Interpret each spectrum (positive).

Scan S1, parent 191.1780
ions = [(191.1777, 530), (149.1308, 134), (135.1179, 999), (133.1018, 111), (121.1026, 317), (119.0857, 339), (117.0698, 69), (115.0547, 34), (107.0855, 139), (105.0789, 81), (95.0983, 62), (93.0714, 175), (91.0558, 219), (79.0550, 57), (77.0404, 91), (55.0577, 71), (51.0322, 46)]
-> Losses from the precursor: C3H6 to 149.1308. By mass alone: 119.0857 C9H11+, 107.0855 C8H11+. Retention 49 s.

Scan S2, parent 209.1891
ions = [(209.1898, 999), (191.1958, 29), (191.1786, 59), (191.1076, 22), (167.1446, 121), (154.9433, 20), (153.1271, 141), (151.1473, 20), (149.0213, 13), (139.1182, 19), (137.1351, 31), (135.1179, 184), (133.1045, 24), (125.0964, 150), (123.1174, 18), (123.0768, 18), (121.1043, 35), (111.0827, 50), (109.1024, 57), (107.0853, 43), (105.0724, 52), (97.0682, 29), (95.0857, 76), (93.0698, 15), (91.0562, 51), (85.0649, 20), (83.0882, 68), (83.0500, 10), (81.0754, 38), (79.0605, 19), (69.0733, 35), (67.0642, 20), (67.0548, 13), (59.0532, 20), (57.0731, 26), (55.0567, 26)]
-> Fragments: 153.1271 C10H17O+, 125.0964 C8H13O+, 95.0857 C7H11+. C14H25O+; most likely C14H24O as [M+H]+. No structure assigned. Retention 50 s.

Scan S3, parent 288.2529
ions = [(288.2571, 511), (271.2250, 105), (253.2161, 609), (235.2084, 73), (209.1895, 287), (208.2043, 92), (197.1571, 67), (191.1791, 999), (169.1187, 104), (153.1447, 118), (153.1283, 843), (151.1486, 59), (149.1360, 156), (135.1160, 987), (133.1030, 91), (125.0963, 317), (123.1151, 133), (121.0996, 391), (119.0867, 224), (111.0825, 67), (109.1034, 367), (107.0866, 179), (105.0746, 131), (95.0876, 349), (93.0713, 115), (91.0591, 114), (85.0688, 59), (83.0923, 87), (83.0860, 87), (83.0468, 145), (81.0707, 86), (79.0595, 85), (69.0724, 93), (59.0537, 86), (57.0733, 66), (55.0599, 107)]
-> Candidate ion formulas, none certain: C16H34NO3+, score 0.75. Under C16H34NO3+: main product ions: 253.2161 C16H29O2+, 209.1895 C14H25O+, 191.1791 C14H23+, 153.1283 C10H17O+, 135.1160 C10H15+, 125.0963 C8H13O+. Losses from the precursor: H2O + NH3 to 253.2161. Retention 50 s.

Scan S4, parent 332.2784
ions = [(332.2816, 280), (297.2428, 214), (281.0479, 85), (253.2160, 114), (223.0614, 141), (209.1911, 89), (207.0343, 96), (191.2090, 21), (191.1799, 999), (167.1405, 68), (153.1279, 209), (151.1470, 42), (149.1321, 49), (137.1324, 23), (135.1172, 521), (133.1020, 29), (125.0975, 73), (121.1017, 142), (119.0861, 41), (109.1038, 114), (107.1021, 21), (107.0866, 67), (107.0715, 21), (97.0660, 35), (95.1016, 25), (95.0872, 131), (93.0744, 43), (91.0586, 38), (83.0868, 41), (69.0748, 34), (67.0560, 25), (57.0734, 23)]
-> The ion is C18H38NO4+. This scan alone may not settle the call. Retention 50 s.

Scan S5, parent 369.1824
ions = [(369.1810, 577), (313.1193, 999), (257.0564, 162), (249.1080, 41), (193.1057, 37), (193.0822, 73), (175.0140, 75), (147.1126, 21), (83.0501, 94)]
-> Assigned ions: 313.1193 C17H17N2O4+, 257.0564 C13H9N2O4+. Best ion formula, uncertain: C21H25N2O4+. Retention 50 s.

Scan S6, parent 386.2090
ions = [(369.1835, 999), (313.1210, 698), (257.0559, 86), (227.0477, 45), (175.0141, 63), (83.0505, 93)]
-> Main product ions: 369.1835 C19H30O5P+, 313.1210 C15H22O5P+, 257.0559 C11H14O5P+, 227.0477 C10H12O4P+. Best ion formula, uncertain: C19H33NO5P+. Retention 50 s.

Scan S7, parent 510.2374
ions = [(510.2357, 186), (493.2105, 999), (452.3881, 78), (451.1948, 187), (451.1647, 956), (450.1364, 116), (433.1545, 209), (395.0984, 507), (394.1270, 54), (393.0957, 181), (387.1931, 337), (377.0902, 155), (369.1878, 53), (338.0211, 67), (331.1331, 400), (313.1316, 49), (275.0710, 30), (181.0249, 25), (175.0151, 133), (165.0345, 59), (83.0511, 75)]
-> Peaks explained: 493.2105 C22H39O8P2+, 451.1647 C19H33O8P2+, 433.1545 C19H31O7P2+, 175.0151 C6H8O4P+. C22H42NO8P2+; most likely C22H38O8P2 as [M+NH4]+. No structure assigned. Retention 51 s.

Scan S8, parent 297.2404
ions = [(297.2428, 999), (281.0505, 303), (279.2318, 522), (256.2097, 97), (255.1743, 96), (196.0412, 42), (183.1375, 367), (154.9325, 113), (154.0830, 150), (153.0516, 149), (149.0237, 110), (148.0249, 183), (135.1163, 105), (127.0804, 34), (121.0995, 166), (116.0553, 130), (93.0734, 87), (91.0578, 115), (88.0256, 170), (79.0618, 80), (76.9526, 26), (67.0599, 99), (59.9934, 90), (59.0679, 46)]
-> The ion is C18H33O3+. This scan alone may not settle the call. Retention 52 s.

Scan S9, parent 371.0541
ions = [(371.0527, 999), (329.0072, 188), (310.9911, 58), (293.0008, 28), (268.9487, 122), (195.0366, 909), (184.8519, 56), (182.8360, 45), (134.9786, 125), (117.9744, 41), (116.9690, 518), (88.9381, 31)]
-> Reads as metal adduct ion. Retention 52 s.

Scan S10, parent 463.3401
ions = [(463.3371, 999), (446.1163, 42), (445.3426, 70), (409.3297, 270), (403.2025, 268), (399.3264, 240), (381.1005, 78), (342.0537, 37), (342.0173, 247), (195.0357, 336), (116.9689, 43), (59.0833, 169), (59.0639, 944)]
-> Best ion formula, uncertain: C28H47O5+. This scan alone may not settle the call. Retention 53 s.

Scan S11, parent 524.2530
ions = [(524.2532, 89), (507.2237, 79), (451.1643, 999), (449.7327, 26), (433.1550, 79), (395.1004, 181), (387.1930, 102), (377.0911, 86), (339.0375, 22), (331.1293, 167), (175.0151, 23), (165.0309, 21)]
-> Unknown. Retention 53 s.

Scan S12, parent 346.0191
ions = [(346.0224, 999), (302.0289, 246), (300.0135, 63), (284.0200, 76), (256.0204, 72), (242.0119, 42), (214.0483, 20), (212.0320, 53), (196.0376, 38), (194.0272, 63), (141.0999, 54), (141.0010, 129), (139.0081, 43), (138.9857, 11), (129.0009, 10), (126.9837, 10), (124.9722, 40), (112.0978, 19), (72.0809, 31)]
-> Losses from the precursor: CO2 to 302.0289, CH2O2 to 300.0135. By mass alone: 72.0809 C4H10N+. Retention 55 s.

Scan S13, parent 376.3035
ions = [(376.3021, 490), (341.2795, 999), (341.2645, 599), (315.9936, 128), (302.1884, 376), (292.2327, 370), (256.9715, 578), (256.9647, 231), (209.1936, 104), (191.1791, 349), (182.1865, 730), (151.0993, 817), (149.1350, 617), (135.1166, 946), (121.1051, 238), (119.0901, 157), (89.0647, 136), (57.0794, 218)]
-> Best ion formula, uncertain: C20H42NO5+. This scan alone may not settle the call. Retention 55 s.

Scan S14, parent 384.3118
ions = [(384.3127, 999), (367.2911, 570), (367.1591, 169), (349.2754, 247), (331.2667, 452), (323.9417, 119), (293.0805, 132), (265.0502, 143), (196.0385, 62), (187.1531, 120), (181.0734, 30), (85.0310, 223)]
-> Best ion formula, uncertain: C22H42NO4+. This scan alone may not settle the call. Retention 55 s.

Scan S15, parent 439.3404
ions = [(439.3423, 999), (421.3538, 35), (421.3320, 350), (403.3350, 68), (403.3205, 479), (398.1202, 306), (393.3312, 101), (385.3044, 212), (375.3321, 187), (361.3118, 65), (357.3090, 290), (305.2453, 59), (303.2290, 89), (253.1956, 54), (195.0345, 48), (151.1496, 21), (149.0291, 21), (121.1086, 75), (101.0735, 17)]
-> Losses from the precursor: H2O to 421.3320, 2 H2O to 403.3205. Retention 55 s.

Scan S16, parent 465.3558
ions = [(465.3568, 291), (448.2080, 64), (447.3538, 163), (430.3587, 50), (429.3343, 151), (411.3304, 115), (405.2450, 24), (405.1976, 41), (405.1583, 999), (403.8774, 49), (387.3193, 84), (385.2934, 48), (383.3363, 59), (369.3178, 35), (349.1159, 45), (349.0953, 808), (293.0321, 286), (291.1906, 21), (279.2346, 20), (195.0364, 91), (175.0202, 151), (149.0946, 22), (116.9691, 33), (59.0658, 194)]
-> Best ion formula, uncertain: C28H49O5+. This scan alone may not settle the call. Some main peaks are unassigned, so the spectrum may be mixed. Retention 56 s.

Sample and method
Sample origin: Homo sapiens
Method: QTOF positive mode
Material: plasma
Project: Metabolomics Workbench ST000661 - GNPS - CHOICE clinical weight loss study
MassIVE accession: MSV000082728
